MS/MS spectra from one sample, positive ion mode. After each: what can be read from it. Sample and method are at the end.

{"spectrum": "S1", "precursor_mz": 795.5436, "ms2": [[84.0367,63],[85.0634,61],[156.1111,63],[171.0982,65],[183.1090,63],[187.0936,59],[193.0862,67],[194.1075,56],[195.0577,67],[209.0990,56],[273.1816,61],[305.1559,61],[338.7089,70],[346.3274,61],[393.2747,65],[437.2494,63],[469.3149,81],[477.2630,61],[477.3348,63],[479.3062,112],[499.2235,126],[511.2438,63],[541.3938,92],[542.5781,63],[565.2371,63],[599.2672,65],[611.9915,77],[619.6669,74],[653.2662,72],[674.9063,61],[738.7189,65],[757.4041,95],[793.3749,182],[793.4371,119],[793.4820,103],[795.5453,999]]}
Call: Best ion formula, uncertain: C39H80NaO14+. Another ion of the same compound would help confirm this. Retention 5.7 min.

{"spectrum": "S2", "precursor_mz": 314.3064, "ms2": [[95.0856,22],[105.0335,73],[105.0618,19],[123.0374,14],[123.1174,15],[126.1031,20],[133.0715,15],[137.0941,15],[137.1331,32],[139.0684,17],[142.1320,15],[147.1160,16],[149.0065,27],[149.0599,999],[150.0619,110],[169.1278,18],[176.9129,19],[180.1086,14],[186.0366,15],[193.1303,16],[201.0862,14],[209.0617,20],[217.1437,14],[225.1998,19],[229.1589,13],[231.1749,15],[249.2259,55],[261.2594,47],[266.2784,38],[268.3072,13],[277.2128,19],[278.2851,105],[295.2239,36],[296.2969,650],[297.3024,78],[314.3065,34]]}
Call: Composition C19H40NO2+; not identified further. Retention 5.7 min.

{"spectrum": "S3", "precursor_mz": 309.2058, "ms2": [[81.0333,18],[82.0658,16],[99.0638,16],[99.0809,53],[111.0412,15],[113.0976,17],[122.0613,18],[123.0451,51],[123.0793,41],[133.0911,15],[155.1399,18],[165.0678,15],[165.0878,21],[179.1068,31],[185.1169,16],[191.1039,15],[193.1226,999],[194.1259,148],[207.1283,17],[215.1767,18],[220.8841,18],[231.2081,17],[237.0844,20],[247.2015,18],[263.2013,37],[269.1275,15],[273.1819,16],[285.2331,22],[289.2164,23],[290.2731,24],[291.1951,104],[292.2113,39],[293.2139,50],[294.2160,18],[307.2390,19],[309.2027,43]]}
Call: Probably FA 18:4;O2, C18H28O4, as [M+H]+. This scan alone may not settle the call. Retention 5.6 min.
Peak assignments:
- 291.1951: C18H27O3+
- 193.1226: C12H17O2+
- 123.0451: C7H7O2+
- 99.0809: C6H11O+

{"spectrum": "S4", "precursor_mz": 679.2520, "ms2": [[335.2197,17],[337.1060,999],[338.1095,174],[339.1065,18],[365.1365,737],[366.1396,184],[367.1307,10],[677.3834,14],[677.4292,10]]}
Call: Ranked ion formulas (unconfirmed): C38H40NaO10+ (score 0.20, explains 93%). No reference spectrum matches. Retention 5.8 min.

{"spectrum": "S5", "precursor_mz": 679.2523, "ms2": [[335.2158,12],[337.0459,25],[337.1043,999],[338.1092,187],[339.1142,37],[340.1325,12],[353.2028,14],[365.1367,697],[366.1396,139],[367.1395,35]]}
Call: Best ion formula, uncertain: C38H40NaO10+. Another ion of the same compound would help confirm this. Retention 5.8 min.
Peak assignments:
- 365.1367: C20H22NaO5+
- 337.1043: C18H18NaO5+

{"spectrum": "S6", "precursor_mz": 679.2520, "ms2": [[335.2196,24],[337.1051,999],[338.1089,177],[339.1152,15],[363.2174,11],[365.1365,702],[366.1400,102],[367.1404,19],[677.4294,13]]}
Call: Ion C38H40NaO10+, likely [2M+Na]+ of C19H20O5; structure open. Another ion of the same compound would help confirm this. Retention 5.8 min.
Peak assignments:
- 365.1365: C20H22NaO5+
- 337.1051: C18H18NaO5+

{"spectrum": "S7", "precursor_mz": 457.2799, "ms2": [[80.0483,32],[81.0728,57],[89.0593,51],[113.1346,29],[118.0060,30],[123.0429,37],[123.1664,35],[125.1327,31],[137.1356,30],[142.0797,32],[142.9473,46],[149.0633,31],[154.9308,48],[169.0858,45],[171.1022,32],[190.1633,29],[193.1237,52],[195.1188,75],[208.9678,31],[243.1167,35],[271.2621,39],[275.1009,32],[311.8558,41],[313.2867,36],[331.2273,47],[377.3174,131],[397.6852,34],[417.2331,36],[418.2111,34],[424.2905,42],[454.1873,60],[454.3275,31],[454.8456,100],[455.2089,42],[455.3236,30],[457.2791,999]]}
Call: Low-mass fragments fit 171.1022 C9H15O3+, 125.1327 C9H17+, 89.0593 C4H9O2+. Formula: undetermined. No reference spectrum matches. Retention 5.9 min.

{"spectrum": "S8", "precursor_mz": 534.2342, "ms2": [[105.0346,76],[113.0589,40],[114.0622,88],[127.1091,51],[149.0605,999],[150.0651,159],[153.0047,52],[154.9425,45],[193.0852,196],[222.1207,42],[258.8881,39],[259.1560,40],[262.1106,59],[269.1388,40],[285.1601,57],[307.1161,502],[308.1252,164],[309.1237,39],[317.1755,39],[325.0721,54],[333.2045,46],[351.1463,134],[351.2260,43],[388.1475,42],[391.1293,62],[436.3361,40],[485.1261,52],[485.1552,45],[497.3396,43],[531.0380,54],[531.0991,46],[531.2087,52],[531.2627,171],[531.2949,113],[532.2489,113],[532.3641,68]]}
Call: Ion C27H36NO10+, likely [M+NH4]+ of C27H32O10; structure open. This scan alone may not settle the call. Retention 5.6 min.
Peak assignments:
- 351.1463: C18H23O7+
- 308.1252: C16H20O6+•
- 269.1388: C14H21O5+
- 149.0605: C9H9O2+
- 105.0346: C7H5O+
Structure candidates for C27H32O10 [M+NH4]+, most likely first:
- 18% O=C(CCCC(=O)OCCOCCOC(=O)c1ccccc1)OCCOCCOC(=O)c1ccccc1 (in silico)
- 82% none of these

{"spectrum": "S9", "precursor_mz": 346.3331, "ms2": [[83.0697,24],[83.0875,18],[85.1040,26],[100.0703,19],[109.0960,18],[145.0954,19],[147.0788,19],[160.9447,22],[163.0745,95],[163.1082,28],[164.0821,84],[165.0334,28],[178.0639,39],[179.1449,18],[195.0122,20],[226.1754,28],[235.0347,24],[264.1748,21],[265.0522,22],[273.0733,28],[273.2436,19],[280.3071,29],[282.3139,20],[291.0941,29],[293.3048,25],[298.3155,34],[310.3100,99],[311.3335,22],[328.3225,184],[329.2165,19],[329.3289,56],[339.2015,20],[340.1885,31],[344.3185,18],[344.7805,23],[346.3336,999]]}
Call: Best ion formula, uncertain: C20H44NO3+. Retention 5.7 min.

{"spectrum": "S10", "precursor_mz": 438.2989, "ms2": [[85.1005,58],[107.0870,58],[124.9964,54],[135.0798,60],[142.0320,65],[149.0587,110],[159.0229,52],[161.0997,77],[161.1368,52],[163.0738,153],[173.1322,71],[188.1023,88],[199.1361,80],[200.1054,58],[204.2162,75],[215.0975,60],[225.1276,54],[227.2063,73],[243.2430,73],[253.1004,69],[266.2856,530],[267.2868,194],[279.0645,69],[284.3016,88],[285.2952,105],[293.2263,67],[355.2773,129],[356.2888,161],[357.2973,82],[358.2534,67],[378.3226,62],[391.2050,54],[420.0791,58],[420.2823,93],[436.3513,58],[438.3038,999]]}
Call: Low-mass fragments fit 173.1322 C13H17+, 85.1005 C6H13+. Formula: undetermined. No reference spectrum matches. Retention 5.8 min.

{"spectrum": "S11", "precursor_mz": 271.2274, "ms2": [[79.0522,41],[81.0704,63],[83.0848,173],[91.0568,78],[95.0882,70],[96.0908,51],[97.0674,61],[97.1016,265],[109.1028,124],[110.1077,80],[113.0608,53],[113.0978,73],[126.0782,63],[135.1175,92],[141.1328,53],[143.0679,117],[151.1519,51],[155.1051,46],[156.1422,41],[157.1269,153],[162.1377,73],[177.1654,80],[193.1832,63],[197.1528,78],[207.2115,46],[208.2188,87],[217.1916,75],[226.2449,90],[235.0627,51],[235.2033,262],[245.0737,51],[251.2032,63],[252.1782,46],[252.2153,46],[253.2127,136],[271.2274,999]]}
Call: Best ion formula, uncertain: C16H31O3+. Retention 5.7 min.

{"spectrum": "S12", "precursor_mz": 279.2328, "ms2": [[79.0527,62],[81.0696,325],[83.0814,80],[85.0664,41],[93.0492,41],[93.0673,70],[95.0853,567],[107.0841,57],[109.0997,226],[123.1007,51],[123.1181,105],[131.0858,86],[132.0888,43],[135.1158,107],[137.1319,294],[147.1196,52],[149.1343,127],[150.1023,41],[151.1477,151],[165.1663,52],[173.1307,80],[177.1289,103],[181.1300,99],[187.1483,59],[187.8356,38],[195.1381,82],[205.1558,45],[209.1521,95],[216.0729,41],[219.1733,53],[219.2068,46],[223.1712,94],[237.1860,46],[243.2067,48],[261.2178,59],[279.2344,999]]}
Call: Neutral losses: C4H8 to 223.1712. Ranked ion formulas (unconfirmed): C18H31O2+ (score 0.52, explains 40%). If C18H31O2+: fragment formulas: 237.1860 C15H25O2+, 195.1381 C12H19O2+, 151.1477 C11H19+, 137.1319 C10H17+, 131.0858 C10H11+, 123.1181 C9H15+, 95.0853 C7H11+, 81.0696 C6H9+. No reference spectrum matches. Retention 5.8 min.

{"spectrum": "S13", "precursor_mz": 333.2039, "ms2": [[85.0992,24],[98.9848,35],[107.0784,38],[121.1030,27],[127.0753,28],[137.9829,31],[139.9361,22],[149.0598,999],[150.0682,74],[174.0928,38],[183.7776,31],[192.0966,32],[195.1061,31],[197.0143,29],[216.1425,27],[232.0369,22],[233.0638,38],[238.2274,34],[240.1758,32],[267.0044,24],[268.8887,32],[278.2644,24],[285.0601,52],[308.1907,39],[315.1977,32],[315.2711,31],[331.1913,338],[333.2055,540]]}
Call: Ion C18H30NaO4+, likely [M+Na]+ of C18H30O4; structure open. Another ion of the same compound would help confirm this. Retention 5.6 min.
Peak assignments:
- 333.2055: C18H30NaO4+ precursor
- 149.0598: C9H9O2+

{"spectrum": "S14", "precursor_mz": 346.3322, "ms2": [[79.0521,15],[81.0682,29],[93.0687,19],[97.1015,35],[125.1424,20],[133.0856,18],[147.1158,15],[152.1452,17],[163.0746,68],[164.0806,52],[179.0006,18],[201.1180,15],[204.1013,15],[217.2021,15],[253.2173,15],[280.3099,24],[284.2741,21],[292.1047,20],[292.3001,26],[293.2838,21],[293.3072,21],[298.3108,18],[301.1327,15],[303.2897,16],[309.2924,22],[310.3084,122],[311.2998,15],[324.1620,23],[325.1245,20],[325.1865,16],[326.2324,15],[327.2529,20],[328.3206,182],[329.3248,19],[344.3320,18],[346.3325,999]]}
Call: Composition C20H44NO3+; not identified further. Retention 5.8 min.

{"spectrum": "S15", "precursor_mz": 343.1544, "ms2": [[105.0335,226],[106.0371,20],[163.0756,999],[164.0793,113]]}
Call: Likely Di(propylene glycol) dibenzoate, CC(COCC(C)OC(=O)c1ccccc1)OC(=O)c1ccccc1 or a close isomer (C20H22O5, [M+H]+). Likely class: Benzene and substituted derivatives. Retention 5.9 min.
Peak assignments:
- 163.0756: C10H11O2+
- 105.0335: C7H5O+
Structure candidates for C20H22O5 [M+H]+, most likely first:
- 34% Di(propylene glycol) dibenzoate, CC(COCC(C)OC(=O)c1ccccc1)OC(=O)c1ccccc1
- 11% 2-(2-benzoyloxypropoxy)propyl benzoate, CC(COC(=O)c1ccccc1)OCC(C)OC(=O)c1ccccc1
- 10% 3-(3-benzoyloxypropoxy)propyl benzoate, O=C(OCCCOCCCOC(=O)c1ccccc1)c1ccccc1
- 9% 2-(1-benzoyloxypropan-2-yloxy)propyl benzoate, CC(COC(=O)c1ccccc1)OC(C)COC(=O)c1ccccc1
- 36% none of these

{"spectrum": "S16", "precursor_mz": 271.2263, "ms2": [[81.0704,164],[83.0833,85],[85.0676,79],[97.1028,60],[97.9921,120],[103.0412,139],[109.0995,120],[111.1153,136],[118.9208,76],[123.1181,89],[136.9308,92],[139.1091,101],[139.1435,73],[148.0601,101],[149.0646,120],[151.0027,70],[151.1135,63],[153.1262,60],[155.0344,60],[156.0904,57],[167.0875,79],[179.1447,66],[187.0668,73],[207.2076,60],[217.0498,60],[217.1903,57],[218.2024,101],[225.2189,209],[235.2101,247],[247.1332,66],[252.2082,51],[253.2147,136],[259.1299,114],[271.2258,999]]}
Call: Best ion formula, uncertain: C16H31O3+. Retention 5.8 min.

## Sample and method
Sample origin: Homo sapiens
Mass spectrometer: maXis
Material: feces
Project: Danone fermentation study
Accession: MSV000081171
